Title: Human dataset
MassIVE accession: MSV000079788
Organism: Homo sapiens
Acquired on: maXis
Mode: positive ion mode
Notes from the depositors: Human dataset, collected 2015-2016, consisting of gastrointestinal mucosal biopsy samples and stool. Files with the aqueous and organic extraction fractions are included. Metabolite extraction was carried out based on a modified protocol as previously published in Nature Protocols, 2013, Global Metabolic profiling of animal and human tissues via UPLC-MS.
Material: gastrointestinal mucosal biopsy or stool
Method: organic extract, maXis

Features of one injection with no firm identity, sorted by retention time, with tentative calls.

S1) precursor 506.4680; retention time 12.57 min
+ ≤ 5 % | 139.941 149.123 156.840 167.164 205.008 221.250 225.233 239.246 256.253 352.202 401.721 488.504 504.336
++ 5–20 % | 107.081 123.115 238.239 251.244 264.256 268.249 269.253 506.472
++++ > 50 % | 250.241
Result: Tentative formulas, best first: C31H60N3O2+ (score 0.24, explains 64%). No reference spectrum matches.

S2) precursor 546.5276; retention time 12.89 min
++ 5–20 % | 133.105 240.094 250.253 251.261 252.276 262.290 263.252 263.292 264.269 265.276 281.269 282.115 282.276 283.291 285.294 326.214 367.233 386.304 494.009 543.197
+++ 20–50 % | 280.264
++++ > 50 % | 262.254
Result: Tentative composition C36H68NO2+. Another ion of the same compound would help confirm this.
Assigned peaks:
  250.253 C17H32N+
  262.254 C18H32N+
  264.269 C18H34N+
  280.264 C18H34NO+
  282.276 C18H36NO+

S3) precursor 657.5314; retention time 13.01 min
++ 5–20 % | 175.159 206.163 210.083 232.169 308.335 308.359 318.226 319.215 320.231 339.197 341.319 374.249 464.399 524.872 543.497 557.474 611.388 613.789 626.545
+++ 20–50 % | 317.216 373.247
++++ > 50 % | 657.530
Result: Tentative composition C42H71O5+. The selected precursor is its M+2 isotope peak.

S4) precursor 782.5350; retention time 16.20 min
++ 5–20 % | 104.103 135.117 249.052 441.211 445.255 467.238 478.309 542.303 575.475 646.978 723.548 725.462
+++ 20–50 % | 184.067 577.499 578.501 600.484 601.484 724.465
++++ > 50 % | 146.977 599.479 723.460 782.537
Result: Losses from the precursor: C3H9N to 723.460. By mass alone: 135.117 C10H15+. No formula scored well. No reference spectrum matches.

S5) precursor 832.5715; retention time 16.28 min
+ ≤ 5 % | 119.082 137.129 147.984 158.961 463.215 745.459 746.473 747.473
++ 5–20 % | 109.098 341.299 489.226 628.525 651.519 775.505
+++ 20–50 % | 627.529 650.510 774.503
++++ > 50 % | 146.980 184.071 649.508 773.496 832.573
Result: Tentative composition C46H84NNaO8P+. Likely class: Glycerophospholipids.
Assigned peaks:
  146.980 C2H5NaO4P+
  746.473 C40H70NNaO8P+ (C6H14 lost)
  774.503 C42H74NNaO8P+ (C4H10 lost)
  832.573 C46H84NNaO8P+ (precursor)
